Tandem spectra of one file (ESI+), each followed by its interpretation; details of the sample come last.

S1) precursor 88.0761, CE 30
56.0502;1[C3H6N+ (loss of CH4O)] 58.0660;1 70.0657;25[C4H8N+ (loss of H2O)] 72.0452;1 72.9988;3 88.0763;100[C4H10NO+ (precursor)]
Annotation: Composition C4H10NO+; not identified further. tR 21.4 min.
Chance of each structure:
  Diethanolamine, OCCNCCO as [M+H-H2O]+, p=0.28
  1,2-dimethylaziridin-2-ol, CN1CC1(C)O as [M+H]+, p=0.05
  2-(1-Aziridinyl)ethanol, OCCN1CC1 as [M+H]+, p=0.04
  not listed, p=0.63

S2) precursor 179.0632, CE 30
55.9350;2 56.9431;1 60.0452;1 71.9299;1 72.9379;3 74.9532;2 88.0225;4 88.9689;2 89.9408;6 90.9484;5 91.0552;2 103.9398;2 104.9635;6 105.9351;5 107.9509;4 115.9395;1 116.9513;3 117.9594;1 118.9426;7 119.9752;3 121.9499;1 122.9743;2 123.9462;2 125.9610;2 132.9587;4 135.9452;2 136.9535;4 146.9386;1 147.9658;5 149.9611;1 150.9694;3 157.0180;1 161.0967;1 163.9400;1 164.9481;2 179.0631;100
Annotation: Likely inorganic or metal-containing ion. tR 21.3 min.

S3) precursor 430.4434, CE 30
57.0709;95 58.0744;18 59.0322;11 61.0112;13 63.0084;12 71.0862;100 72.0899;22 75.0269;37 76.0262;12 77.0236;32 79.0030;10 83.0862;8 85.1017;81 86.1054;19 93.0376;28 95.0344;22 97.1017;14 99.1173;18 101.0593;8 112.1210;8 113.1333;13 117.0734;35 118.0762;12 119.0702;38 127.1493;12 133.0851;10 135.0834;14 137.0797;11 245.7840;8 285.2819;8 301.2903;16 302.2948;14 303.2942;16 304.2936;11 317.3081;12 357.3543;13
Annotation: By mass alone: 119.0702 C5H11O3+, 113.1333 C8H17+, 99.1173 C7H15+, 97.1017 C7H13+, 85.1017 C6H13+, 83.0862 C6H11+, 77.0236 C2H5O3+, 71.0862 C5H11+. Formula: undetermined. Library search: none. tR 21.4 min.

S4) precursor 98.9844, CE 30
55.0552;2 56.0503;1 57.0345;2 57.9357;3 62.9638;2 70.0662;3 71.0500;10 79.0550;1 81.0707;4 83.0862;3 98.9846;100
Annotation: Losses from the precursor: 2 H2O to 62.9638. Formula: undetermined. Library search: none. tR 21.4 min.

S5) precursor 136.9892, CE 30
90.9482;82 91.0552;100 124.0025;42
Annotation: Likely inorganic or metal-containing ion. This scan alone may not settle the call. tR 21.4 min.

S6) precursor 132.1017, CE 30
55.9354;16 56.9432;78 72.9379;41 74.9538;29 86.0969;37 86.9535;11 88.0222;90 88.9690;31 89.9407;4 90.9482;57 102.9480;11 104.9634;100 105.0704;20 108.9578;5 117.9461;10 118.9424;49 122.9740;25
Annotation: Composition C6H14NO2+; not identified further. Some main peaks are unassigned, so the spectrum may be mixed. tR 21.4 min.

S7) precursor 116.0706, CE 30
56.0507;15[C3H6N+ (loss of C2H4O2)] 69.0707;4 70.0657;100[C4H8N+ (loss of CH2O2)] 71.0499;15[C4H7O+ (loss of CH3NO)] 72.0453;42[C3H6NO+ (loss of C2H4O)] 77.0917;4 84.0448;34[C4H6NO+ (loss of CH4O)] 84.9605;43 88.0763;90[C4H10NO+ (loss of CO)] 99.0453;6[C5H7O2+ (loss of NH3)] 116.0711;70[C5H10NO2+ (precursor)]
Annotation: C5H10NO2+; most likely C5H9NO2 as [M+H]+. No structure assigned. tR 21.4 min.

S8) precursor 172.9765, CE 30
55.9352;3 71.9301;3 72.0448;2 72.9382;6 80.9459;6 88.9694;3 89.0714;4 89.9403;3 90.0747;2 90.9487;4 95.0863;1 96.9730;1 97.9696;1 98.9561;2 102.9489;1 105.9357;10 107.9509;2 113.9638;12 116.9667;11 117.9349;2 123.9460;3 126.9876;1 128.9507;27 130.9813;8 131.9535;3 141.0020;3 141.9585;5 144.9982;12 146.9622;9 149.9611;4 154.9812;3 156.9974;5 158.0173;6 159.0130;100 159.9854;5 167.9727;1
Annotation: Likely inorganic or metal-containing ion. tR 21.4 min.

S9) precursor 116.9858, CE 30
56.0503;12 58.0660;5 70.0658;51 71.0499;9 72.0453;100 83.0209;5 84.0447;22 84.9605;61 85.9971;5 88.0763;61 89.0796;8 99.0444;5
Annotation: Losses from the precursor: CH4O to 84.9605. Formula: undetermined. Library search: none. tR 21.4 min.

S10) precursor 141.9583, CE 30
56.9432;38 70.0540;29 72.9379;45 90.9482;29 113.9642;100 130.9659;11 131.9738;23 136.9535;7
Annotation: Likely inorganic or metal-containing ion. tR 21.4 min.

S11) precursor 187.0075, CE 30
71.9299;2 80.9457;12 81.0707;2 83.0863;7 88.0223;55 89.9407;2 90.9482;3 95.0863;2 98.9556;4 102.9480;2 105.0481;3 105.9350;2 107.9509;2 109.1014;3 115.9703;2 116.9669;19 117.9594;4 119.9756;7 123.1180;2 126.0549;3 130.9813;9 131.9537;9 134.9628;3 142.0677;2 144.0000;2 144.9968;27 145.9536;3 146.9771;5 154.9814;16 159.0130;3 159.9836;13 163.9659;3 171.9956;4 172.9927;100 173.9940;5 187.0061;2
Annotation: Losses from the precursor: CH4O to 154.9814, C2H2O to 144.9968. Formula: undetermined. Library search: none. tR 21.4 min.

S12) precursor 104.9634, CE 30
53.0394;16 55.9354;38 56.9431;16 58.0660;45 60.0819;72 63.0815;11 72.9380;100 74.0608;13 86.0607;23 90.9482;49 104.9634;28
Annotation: Reads as iron adduct ion (FeCH5O2+). tR 21.4 min.

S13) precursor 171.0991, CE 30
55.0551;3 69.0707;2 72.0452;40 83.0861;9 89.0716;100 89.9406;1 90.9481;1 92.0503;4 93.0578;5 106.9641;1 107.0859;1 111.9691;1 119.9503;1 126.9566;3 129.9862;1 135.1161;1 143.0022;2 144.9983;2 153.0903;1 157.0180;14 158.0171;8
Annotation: Ion formula probably C12H12N+. The selected precursor is its M+1 isotope peak. tR 21.4 min.

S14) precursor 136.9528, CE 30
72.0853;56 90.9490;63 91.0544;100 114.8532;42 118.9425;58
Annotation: Reads as iron adduct ion (FeCH5O4+). This scan alone may not settle the call. tR 21.4 min.

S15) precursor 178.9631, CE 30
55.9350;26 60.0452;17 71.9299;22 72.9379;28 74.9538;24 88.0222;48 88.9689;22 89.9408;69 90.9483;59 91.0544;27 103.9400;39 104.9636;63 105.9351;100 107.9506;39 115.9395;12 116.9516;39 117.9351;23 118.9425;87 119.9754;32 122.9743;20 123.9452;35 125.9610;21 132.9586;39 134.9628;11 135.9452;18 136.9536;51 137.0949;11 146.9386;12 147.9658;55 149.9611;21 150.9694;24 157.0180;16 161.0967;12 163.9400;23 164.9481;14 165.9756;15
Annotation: Likely inorganic or metal-containing ion. tR 21.4 min.

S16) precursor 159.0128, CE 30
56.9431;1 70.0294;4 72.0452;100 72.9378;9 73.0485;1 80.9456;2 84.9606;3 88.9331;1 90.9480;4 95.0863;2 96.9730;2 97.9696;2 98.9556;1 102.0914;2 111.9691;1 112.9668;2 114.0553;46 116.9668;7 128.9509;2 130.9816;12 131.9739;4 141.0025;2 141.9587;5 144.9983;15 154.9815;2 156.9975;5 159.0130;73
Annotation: Likely inorganic or metal-containing ion. This scan alone may not settle the call. tR 21.4 min.

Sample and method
Species: Homo sapiens
Mass spectrometer: Agilent 6545 QTOF
Strain: MDA-MB-231
Genotype: KDM2B knockdown (shKDM2B)
Extract: 80% methanol
Material: breast cancer cells
Sample: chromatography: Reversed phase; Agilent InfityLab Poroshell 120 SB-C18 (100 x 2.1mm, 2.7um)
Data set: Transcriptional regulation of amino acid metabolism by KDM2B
